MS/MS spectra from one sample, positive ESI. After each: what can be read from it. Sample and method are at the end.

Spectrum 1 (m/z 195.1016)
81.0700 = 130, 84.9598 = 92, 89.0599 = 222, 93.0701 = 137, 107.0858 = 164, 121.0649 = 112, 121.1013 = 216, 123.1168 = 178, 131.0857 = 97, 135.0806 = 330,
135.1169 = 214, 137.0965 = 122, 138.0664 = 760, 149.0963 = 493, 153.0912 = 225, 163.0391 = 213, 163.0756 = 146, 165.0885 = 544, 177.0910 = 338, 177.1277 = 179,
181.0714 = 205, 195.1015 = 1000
The ion is C11H15O3+. Estimated probability 0.99. Observed at 13.2 min.
Chance of each structure for C11H14O3 [M+H]+: 2,6-dimethyl-4-oxatricyclo[5.2.1.02,6]decane-3,5-dione, CC12C(=O)OC(=O)C1(C)C1CCC2C1, p=0.14; 2,6-dimethyl-10-oxatricyclo[5.2.1.02,6]decane-3,5-dione, CC12C(=O)CC(=O)C1(C)C1CCC2O1, p=0.12; 1,3-dimethyl-4-oxatricyclo[4.3.1.03,7]decane-2,5-dione, CC12CCC3C(C1)C(=O)OC3(C)C2=O, p=0.04; not listed, p=0.70
Assigned peaks: 81.0700: C6H9+; 93.0701: C7H9+; 107.0858: C8H11+ (loss of C3H4O3); 121.0649: C8H9O+ (loss of C3H6O2); 121.1013: C9H13+ (loss of C2H2O3); 123.1168: C9H15+ (loss of C2O3); 131.0857: C10H11+ (loss of CH2O2 + H2O); 135.0806: C9H11O+ (loss of C2H4O2); 137.0965: C9H13O+ (loss of C2H2O2); 149.0963: C10H13O+ (loss of CH2O2); 153.0912: C9H13O2+ (loss of C2H2O); 163.0756: C10H11O2+ (loss of CH4O); 177.0910: C11H13O2+ (loss of H2O); 195.1015: precursor

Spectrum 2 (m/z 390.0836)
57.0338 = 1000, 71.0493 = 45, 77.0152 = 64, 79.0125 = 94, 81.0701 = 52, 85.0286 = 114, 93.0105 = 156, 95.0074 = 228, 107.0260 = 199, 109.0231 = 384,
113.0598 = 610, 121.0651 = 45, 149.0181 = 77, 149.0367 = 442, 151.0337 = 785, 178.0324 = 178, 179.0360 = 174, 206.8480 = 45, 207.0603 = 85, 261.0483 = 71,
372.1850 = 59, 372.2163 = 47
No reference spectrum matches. Formula: undetermined. Fragments with one fitting formula: 85.0286 C4H5O2+, 81.0701 C6H9+, 57.0338 C3H5O+. Observed at 14.3 min.

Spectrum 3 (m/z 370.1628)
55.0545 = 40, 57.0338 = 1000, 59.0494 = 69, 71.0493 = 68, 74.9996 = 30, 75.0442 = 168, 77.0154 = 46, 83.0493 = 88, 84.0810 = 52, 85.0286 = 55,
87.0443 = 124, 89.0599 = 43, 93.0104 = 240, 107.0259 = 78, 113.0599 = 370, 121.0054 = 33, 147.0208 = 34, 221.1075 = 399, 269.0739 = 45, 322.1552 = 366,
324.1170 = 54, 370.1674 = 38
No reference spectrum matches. Formula: undetermined. Fragments with one fitting formula: 87.0443 C4H7O2+, 85.0286 C4H5O2+, 84.0810 C5H10N+, 83.0493 C5H7O+, 75.0442 C3H7O2+, 71.0493 C4H7O+, 59.0494 C3H7O+, 57.0338 C3H5O+. Observed at 13.7 min.

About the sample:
Acquired on: Q Exactive HF
Preparation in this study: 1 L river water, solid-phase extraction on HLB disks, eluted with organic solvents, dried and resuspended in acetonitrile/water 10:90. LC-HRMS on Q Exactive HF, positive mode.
Setting: river, Luxembourg monitoring
Extract: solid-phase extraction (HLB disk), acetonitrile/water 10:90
Material: river surface water
Method: LC-HRMS Q Exactive HF, positive mode
Dataset: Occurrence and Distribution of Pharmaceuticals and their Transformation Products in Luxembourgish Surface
